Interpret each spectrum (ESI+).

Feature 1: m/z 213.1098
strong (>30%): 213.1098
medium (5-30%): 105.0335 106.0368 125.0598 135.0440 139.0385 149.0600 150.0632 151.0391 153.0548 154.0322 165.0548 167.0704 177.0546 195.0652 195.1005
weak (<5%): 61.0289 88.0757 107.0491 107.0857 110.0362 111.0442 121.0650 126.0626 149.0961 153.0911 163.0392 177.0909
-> Best ion formula, uncertain: C9H18NaO4+. This spectrum alone may not be enough to confirm it. Observed at 1.1 min.

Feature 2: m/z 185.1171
strong (>30%): 84.9599 85.0650 [C5H9O+ (loss of C5H8O2)] 107.0856 [C8H11+ (loss of C2H6O3)] 109.0649 [C7H9O+ (loss of C3H8O2)] 117.9798 125.0598 [C7H9O2+ (loss of C3H8O)] 149.0600 151.0755 [C9H11O2+ (loss of CH6O)] 167.1067 [C10H15O2+ (loss of H2O)]
medium (5-30%): 79.0545 [C6H7+ (loss of C4H10O3)] 81.0702 [C6H9+ (loss of C4H8O3)] 93.0700 [C7H9+ (loss of C3H8O3)] 95.0856 [C7H11+ (loss of C3H6O3)] 97.0649 [C6H9O+ (loss of C4H8O2)] 102.9703 111.0805 [C7H11O+ (loss of C3H6O2)] 113.9640 121.0649 [C8H9O+ (loss of C2H8O2)] 121.1014 [C9H13+ (loss of CH2O2 + H2O)] 123.0805 [C8H11O+ (loss of C2H6O2)] 125.0961 [C8H13O+ (loss of C2H4O2)] 126.0549 139.0755 [C8H11O2+ (loss of C2H6O)] 143.9970 149.0959 [C10H13O+ (loss of 2 H2O)] 153.0549 167.0705 169.0859 [C9H13O3+ (loss of CH4)]
-> C10H17O3+; most likely C10H16O3 as [M+H]+. No structure assigned. (p = 0.83). Observed at 1.2 min.

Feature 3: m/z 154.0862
strong (>30%): 72.9375 94.0652 [C6H8N+ (loss of C2H4O2)] 112.0758 [C6H10NO+ (loss of C2H2O)] 113.9638 131.9743
medium (5-30%): 67.0546 [C5H7+ (loss of C3H5NO2)] 71.0495 [C4H7O+ (loss of C4H5NO)] 79.0544 [C6H7+ (loss of C2H5NO2)] 81.0701 [C6H9+ (loss of C2H3NO2)] 85.0650 [C5H9O+ (loss of C3H3NO)] 87.0442 [C4H7O2+ (loss of C4H5N)] 90.9478 93.0700 [C7H9+ (loss of CH3NO2)] 95.0492 [C6H7O+ (loss of C2H5NO)] 95.0856 [C7H11+ (loss of CHNO2)] 97.0649 [C6H9O+ (loss of C2H3NO)] 99.0441 [C5H7O2+ (loss of C3H5N)] 109.0649 [C7H9O+ (loss of CH3NO)] 109.1014 111.0441 [C6H7O2+ (loss of C2H5N)] 111.0805 [C7H11O+ (loss of HNCO)] 112.0282 113.0597 [C6H9O2+ (loss of C2H3N)] 114.0914 125.0186 137.0598 [C8H9O2+ (loss of NH3)] 137.0961 154.0863 [C8H12NO2+ precursor]
-> Best ion formula, uncertain: C8H12NO2+. (p = 0.85). Observed at 1.2 min.

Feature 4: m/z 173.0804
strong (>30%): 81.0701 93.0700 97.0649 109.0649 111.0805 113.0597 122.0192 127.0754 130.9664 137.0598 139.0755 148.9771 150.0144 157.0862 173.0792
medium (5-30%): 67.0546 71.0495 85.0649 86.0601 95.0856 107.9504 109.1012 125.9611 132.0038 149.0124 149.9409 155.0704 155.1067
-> Neutral losses: 2 H2O to 137.0598, CH2O2 to 127.0754, C2H4O2 to 113.0597, CH2O2 + H2O to 109.0649. By mass alone: 95.0856 C7H11+, 93.0700 C7H9+, 81.0701 C6H9+, 71.0495 C4H7O+, 67.0546 C5H7+. Observed at 1.2 min.

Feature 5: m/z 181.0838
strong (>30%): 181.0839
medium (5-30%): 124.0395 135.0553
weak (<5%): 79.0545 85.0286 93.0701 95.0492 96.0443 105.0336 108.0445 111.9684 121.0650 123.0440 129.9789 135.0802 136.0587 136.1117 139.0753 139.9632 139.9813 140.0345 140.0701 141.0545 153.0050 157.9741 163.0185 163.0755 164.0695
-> Best ion formula, uncertain: C8H14NaO3+. A better scan would help confirm this. Observed at 1.2 min.

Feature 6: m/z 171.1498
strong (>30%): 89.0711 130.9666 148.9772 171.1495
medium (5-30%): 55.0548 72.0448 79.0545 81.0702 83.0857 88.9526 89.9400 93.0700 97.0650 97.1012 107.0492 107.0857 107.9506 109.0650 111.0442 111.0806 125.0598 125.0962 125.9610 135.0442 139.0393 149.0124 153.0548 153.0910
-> Best ion formula, uncertain: C9H19N2O+. A better scan would help confirm this. Some main peaks are unassigned, so the spectrum may be mixed. Observed at 1.1 min.

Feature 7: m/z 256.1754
strong (>30%): 89.0598 [C4H9O2+ (*CCOCCO)] 133.0860 [C6H13O3+ (*CCOCCOCCO)] 140.0683 239.1489 [C10H23O6+ (loss of NH3)]
medium (5-30%): 151.0964 [C6H15O4+ (*OCCOCCOCCO)] 177.1124 [C8H17O4+ (*CCOCCOCCOCCO)] 240.1519
weak (<5%): 90.0629 134.0893
-> [M+NH4]+ of C10H22O6, probably pentaethylene glycol, OCCOCCOCCOCCOCCO. (p = 0.89). Observed at 1.1 min.
Structure candidates for C10H22O6 [M+NH4]+, most likely first: pentaethylene glycol, OCCOCCOCCOCCOCCO 0.89; other 0.11

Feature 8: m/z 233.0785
strong (>30%): 233.0784 [C11H14NaO4+ precursor]
medium (5-30%): 95.0492 [C6H7O+ (loss of C5H7NaO3)] 97.0648 [C6H9O+ (loss of C5H5NaO3)] 99.0442 [C5H7O2+ (loss of C6H7NaO2)] 109.0648 [C7H9O+ (loss of C4H5NaO3)] 125.0960 [C8H13O+ (loss of C3HNaO3)] 139.0755 [C8H11O2+ (loss of C3H3NaO2)] 151.0756 [C9H11O2+ (loss of C2H3NaO2)] 153.0914 [C9H13O2+ (loss of C2HNaO2)] 164.9844 169.0863 [C9H13O3+ (loss of C2HNaO)] 181.0860 [C10H13O3+ (loss of CHNaO)] 187.0278 192.9796 197.0814 [C10H13O4+ (loss of CHNa)] 199.0968 205.0384
weak (<5%): 87.0443 [C4H7O2+ (loss of C7H7NaO2)] 123.0808 [C8H11O+ (loss of C3H3NaO3)] 127.0756 [C7H11O2+ (loss of C4H3NaO2)] 145.9660 151.9768 163.9767 173.1171 191.9709 205.0823 215.0916 217.1073
-> Best ion formula, uncertain: C11H14NaO4+. A better scan would help confirm this. (p = 0.87). Observed at 1.1 min.

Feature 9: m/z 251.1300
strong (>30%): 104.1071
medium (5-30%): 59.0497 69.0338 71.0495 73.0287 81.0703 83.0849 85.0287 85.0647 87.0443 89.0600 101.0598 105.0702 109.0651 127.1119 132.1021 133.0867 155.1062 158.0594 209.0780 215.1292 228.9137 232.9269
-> By mass alone: 133.0867 C6H13O3+, 105.0702 C8H9+, 89.0600 C4H9O2+, 87.0443 C4H7O2+, 85.0287 C4H5O2+, 83.0849 C6H11+, 81.0703 C6H9+, 73.0287 C3H5O2+, 71.0495 C4H7O+, 59.0497 C3H7O+. Observed at 1.2 min.

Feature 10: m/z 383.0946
strong (>30%): 85.0287 [C4H5O2+] 103.0391 [C4H7O3+] 127.0391 [C6H7O3+] 140.0686 145.0495 [C6H9O4+] 383.0952 [C15H20NaO10+ precursor]
medium (5-30%): 97.0283 [C5H5O2+] 99.0441 [C5H7O2+] 163.0607 [C6H11O5+] 183.0997 [C8H16NaO3+ (loss of C7H4O7)] 185.0424 [C6H10NaO5+ (loss of C9H10O5)] 221.0431 [C9H10NaO5+ (loss of C6H10O5)] 223.0947 [C10H16NaO4+ (loss of C5H4O6)]
weak (<5%): 73.0288 [C3H5O2+] 102.0031 109.0286 [C6H5O2+] 127.8556 157.0498 [C7H9O4+] 187.0602 [C8H11O5+ (loss of C7H9NaO5)]
-> C15H20NaO10+; most likely C15H20O10 as [M+Na]+. No structure assigned. (p = 0.74). Observed at 1.1 min.

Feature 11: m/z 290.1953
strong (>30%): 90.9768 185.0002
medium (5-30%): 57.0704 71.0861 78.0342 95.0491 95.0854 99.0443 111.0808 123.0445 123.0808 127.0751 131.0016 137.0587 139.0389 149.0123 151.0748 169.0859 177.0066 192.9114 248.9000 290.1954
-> Best ion formula, uncertain: C14H28NO5+. A better scan would help confirm this. Some main peaks are unassigned, so the spectrum may be mixed. Observed at 1.1 min.

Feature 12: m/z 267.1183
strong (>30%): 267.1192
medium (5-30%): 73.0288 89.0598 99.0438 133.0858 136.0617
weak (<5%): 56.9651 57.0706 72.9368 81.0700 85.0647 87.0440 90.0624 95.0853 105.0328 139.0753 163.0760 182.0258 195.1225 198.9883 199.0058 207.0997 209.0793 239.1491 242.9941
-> By mass alone: 95.0853 C7H11+, 89.0598 C4H9O2+, 87.0440 C4H7O2+, 81.0700 C6H9+, 73.0288 C3H5O2+. Often a marker: 89.0598 (polyethylene glycol unit); isomers are possible. Candidate ion formulas, none certain: C9H19N2O7+, score 0.12. Observed at 1.1 min.

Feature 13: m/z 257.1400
strong (>30%): 89.0598 [C4H9O2+ (loss of C9H12O3)] 133.0860 [C6H13O3+ (loss of C7H8O2)] 140.0682 239.1489
medium (5-30%): 58.0656 74.0967 134.0895 151.0966 [C6H15O4+ (loss of C7H6O)] 177.1124 [C8H17O4+ (loss of C5H4O)] 240.1523
weak (<5%): 90.0630 123.1166 [C9H15+ (loss of C4H6O5)] 239.1263
-> Best ion formula, uncertain: C13H21O5+. This ion alone may not settle the call. (p = 0.70). Observed at 1.0 min.

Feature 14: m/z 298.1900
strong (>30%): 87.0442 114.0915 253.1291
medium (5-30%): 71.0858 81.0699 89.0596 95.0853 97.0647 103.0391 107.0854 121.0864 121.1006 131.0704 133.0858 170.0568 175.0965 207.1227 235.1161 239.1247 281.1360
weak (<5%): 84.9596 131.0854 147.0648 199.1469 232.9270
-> By mass alone: 121.1006 C9H13+, 121.0864 C5H13O3+, 107.0854 C8H11+, 95.0853 C7H11+, 89.0596 C4H9O2+, 87.0442 C4H7O2+, 81.0699 C6H9+, 71.0858 C5H11+. Often a marker: 89.0596 (polyethylene glycol unit); isomers are possible. Observed at 1.1 min.

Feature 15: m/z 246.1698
strong (>30%): 187.0966 [C9H15O4+ (loss of C3H9N)] 199.0641 246.1702 [C12H24NO4+ precursor]
medium (5-30%): 69.0701 [C5H9+ (loss of C7H15NO4)] 89.0234 [C3H5O3+ (loss of C9H19NO)] 97.0650 [C6H9O+ (loss of C6H15NO3)] 99.0441 [C5H7O2+ (loss of C7H17NO2)] 115.0370 115.0754 [C6H11O2+ (loss of C6H13NO2)] 124.0872 127.0754 [C7H11O2+ (loss of C5H13NO2)] 151.0392 151.0755 [C9H11O2+ (loss of C3H13NO2)] 188.0998 198.9890 217.0753 227.0597
weak (<5%): 200.0674
-> C12H24NO4+; most likely C12H24NO4 as [M]+. No structure assigned. (p = 0.76). Observed at 1.1 min.
Structure candidates for C12H24NO4 [M]+, most likely first: 2-(6-carboxyhexanoyloxy)ethyl-trimethylazanium, C[N+](C)(C)CCOC(=O)CCCCCC(=O)O (in silico) 0.12; other 0.88

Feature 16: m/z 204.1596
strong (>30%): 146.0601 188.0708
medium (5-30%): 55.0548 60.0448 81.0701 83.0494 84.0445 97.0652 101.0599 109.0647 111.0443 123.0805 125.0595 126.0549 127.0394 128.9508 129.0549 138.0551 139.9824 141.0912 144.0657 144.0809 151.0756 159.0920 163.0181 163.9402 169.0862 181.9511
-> Best ion formula, uncertain: C10H22NO3+. A better scan would help confirm this. Some main peaks are unassigned, so the spectrum may be mixed. Observed at 1.1 min.

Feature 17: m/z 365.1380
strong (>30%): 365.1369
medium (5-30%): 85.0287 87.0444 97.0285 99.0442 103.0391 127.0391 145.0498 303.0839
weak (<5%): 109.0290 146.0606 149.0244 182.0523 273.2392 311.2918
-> By mass alone: 109.0290 C6H5O2+, 103.0391 C4H7O3+, 87.0444 C4H7O2+, 85.0287 C4H5O2+. Observed at 1.1 min.

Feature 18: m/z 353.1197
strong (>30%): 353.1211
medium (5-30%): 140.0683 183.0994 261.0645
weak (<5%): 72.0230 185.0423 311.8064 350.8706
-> Best ion formula, uncertain: C15H22NaO8+. A better scan would help confirm this. Observed at 1.1 min.

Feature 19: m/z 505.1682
strong (>30%): 505.1689 [C23H30NaO11+ precursor]
medium (5-30%): 140.0690 175.0367 [C8H8NaO3+]
weak (<5%): 51.0914 51.6199 60.2440 235.6635
-> C23H30NaO11+; most likely C23H30O11 as [M+Na]+. No structure assigned. A better scan would help confirm this. (p = 0.82). Observed at 1.1 min.
Structure candidates for C23H30O11 [M+Na]+, most likely first: COc1cc(C(CO)C(O)c2ccc(OC3OC(CO)C(O)C(O)C3O)c(OC)c2)ccc1O 0.12; other 0.88

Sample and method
Sample origin: Homo sapiens
Mass spectrometer: Q Exactive
Study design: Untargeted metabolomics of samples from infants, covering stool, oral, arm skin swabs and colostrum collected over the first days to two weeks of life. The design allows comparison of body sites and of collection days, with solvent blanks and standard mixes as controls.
This injection: method: C18 reverse phase, positive ESI, Q Exactive; extract: ethanol-water (9:1); time: day 4; material: feces
